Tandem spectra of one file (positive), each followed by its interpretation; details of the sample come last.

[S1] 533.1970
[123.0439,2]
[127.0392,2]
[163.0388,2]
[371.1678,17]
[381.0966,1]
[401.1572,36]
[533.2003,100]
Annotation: C25H34NaO11+; most likely C25H34O11 as [M+Na]+. No structure assigned. A better scan would help confirm this. RT 4.0 min.
Peaks:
  533.2003: C25H34NaO11+ (precursor)
  401.1572: C20H26NaO7+
  371.1678: C16H28NaO8+
  163.0388: C9H7O3+
  127.0392: C6H7O3+
  123.0439: C7H7O2+

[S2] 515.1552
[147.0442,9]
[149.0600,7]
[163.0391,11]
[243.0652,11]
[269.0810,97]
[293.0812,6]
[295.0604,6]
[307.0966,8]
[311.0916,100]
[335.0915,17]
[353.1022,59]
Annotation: C26H27O11+; most likely C26H26O11 as [M+H]+. No structure assigned. RT 4.0 min.
Peaks:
  353.1022: C20H17O6+
  335.0915: C20H15O5+
  311.0916: C18H15O5+
  307.0966: C19H15O4+
  295.0604: C17H11O5+
  293.0812: C18H13O4+
  269.0810: C16H13O4+
  243.0652: C14H11O4+
  163.0391: C9H7O3+
  149.0600: C9H9O2+
  147.0442: C9H7O2+

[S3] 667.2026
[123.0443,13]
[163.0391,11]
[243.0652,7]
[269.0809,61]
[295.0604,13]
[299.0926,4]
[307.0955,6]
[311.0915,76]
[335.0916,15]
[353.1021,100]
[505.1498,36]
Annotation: Best ion formula, uncertain: C34H35O14+. RT 4.0 min.
Peaks:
  505.1498: C28H25O9+
  353.1021: C20H17O6+
  335.0916: C20H15O5+
  311.0915: C18H15O5+
  307.0955: C19H15O4+
  299.0926: C17H15O5+
  295.0604: C17H11O5+
  269.0809: C16H13O4+
  243.0652: C14H11O4+
  163.0391: C9H7O3+
  123.0443: C7H7O2+

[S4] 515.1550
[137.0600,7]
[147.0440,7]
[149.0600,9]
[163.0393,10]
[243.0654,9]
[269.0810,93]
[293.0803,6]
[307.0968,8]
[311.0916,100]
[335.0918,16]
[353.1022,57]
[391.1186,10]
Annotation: C26H27O11+; most likely C26H26O11 as [M+H]+. No structure assigned. RT 4.0 min.
Peaks:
  391.1186: C23H19O6+
  353.1022: C20H17O6+
  335.0918: C20H15O5+
  311.0916: C18H15O5+
  307.0968: C19H15O4+
  293.0803: C18H13O4+
  269.0810: C16H13O4+
  243.0654: C14H11O4+
  163.0393: C9H7O3+
  149.0600: C9H9O2+
  147.0440: C9H7O2+
  137.0600: C8H9O2+

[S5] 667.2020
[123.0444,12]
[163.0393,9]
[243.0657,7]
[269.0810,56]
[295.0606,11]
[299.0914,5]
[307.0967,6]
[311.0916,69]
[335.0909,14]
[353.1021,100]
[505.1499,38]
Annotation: Best ion formula, uncertain: C34H35O14+. RT 4.0 min.
Peaks:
  505.1499: C28H25O9+
  353.1021: C20H17O6+
  335.0909: C20H15O5+
  311.0916: C18H15O5+
  307.0967: C19H15O4+
  299.0914: C17H15O5+
  295.0606: C17H11O5+
  269.0810: C16H13O4+
  243.0657: C14H11O4+
  163.0393: C9H7O3+
  123.0444: C7H7O2+

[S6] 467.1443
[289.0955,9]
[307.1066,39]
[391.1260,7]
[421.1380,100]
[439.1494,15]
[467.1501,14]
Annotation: Likely metal adduct ion. RT 3.9 min.

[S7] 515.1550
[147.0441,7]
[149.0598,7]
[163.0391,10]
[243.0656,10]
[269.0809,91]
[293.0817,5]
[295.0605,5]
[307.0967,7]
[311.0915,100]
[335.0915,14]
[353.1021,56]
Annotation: C26H27O11+; most likely C26H26O11 as [M+H]+. No structure assigned. RT 4.0 min.
Peaks:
  353.1021: C20H17O6+
  335.0915: C20H15O5+
  311.0915: C18H15O5+
  307.0967: C19H15O4+
  295.0605: C17H11O5+
  293.0817: C18H13O4+
  269.0809: C16H13O4+
  243.0656: C14H11O4+
  163.0391: C9H7O3+
  149.0598: C9H9O2+
  147.0441: C9H7O2+

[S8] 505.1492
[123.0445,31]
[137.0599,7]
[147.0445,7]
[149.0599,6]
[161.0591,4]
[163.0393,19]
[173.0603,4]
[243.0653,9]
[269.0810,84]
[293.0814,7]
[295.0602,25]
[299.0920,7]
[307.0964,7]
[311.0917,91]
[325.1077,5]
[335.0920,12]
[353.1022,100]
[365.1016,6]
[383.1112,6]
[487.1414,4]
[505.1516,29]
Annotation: C28H25O9+; most likely C28H24O9 as [M+H]+. No structure assigned. RT 4.0 min.
Peaks:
  505.1516: C28H25O9+ (precursor)
  487.1414: C28H23O8+ (H2O lost)
  383.1112: C21H19O7+
  365.1016: C21H17O6+
  353.1022: C20H17O6+
  335.0920: C20H15O5+
  325.1077: C19H17O5+
  311.0917: C18H15O5+
  307.0964: C19H15O4+
  299.0920: C17H15O5+
  295.0602: C17H11O5+
  293.0814: C18H13O4+
  269.0810: C16H13O4+
  243.0653: C14H11O4+
  173.0603: C11H9O2+
  163.0393: C9H7O3+
  161.0591: C10H9O2+
  149.0599: C9H9O2+
  147.0445: C9H7O2+
  137.0599: C8H9O2+
  123.0445: C7H7O2+

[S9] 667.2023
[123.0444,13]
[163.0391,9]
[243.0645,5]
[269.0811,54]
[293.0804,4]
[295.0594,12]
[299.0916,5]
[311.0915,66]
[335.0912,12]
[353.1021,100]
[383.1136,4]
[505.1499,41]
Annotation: Best ion formula, uncertain: C34H35O14+. RT 4.1 min.
Peaks:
  505.1499: C28H25O9+
  383.1136: C21H19O7+
  353.1021: C20H17O6+
  335.0912: C20H15O5+
  311.0915: C18H15O5+
  299.0916: C17H15O5+
  295.0594: C17H11O5+
  293.0804: C18H13O4+
  269.0811: C16H13O4+
  243.0645: C14H11O4+
  163.0391: C9H7O3+
  123.0444: C7H7O2+

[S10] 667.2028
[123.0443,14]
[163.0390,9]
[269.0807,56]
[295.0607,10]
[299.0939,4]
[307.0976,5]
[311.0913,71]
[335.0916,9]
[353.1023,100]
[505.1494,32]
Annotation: Best ion formula, uncertain: C34H35O14+. RT 3.9 min.
Peaks:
  505.1494: C28H25O9+
  353.1023: C20H17O6+
  335.0916: C20H15O5+
  311.0913: C18H15O5+
  307.0976: C19H15O4+
  295.0607: C17H11O5+
  269.0807: C16H13O4+
  163.0390: C9H7O3+
  123.0443: C7H7O2+

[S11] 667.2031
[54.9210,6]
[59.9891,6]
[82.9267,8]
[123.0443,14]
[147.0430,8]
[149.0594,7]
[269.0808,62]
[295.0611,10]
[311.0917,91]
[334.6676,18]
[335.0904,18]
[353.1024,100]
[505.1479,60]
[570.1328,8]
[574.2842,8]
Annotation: Best ion formula, uncertain: C34H35O14+. RT 3.9 min.
Peaks:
  505.1479: C28H25O9+
  353.1024: C20H17O6+
  335.0904: C20H15O5+
  311.0917: C18H15O5+
  295.0611: C17H11O5+
  269.0808: C16H13O4+
  149.0594: C9H9O2+
  123.0443: C7H7O2+

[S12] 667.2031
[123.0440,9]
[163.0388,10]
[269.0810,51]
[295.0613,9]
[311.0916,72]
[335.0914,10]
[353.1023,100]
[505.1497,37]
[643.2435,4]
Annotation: Best ion formula, uncertain: C34H35O14+. RT 3.9 min.
Peaks:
  505.1497: C28H25O9+
  353.1023: C20H17O6+
  335.0914: C20H15O5+
  311.0916: C18H15O5+
  295.0613: C17H11O5+
  269.0810: C16H13O4+
  163.0388: C9H7O3+
  123.0440: C7H7O2+

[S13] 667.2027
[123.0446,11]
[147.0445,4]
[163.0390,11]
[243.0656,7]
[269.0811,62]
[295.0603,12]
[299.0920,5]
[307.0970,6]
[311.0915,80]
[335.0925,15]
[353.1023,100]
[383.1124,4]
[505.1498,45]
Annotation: Best ion formula, uncertain: C34H35O14+. RT 4.0 min.
Peaks:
  505.1498: C28H25O9+
  383.1124: C21H19O7+
  353.1023: C20H17O6+
  335.0925: C20H15O5+
  311.0915: C18H15O5+
  307.0970: C19H15O4+
  299.0920: C17H15O5+
  295.0603: C17H11O5+
  269.0811: C16H13O4+
  243.0656: C14H11O4+
  163.0390: C9H7O3+
  147.0445: C9H7O2+
  123.0446: C7H7O2+

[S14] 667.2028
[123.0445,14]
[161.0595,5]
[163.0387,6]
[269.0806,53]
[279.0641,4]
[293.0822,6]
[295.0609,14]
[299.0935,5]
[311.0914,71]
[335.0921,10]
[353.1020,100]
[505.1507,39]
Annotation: Best ion formula, uncertain: C34H35O14+. RT 4.1 min.
Peaks:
  505.1507: C28H25O9+
  353.1020: C20H17O6+
  335.0921: C20H15O5+
  311.0914: C18H15O5+
  295.0609: C17H11O5+
  293.0822: C18H13O4+
  279.0641: C17H11O4+
  269.0806: C16H13O4+
  163.0387: C9H7O3+
  161.0595: C10H9O2+
  123.0445: C7H7O2+

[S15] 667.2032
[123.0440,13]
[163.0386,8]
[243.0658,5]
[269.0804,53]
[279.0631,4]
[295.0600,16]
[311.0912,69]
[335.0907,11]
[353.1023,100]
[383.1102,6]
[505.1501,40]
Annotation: Best ion formula, uncertain: C34H35O14+. RT 4.0 min.
Peaks:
  505.1501: C28H25O9+
  353.1023: C20H17O6+
  335.0907: C20H15O5+
  311.0912: C18H15O5+
  295.0600: C17H11O5+
  269.0804: C16H13O4+
  243.0658: C14H11O4+
  163.0386: C9H7O3+
  123.0440: C7H7O2+

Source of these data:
Organism or sample type: Picea glauca
Instrument: Orbitrap Fusion
This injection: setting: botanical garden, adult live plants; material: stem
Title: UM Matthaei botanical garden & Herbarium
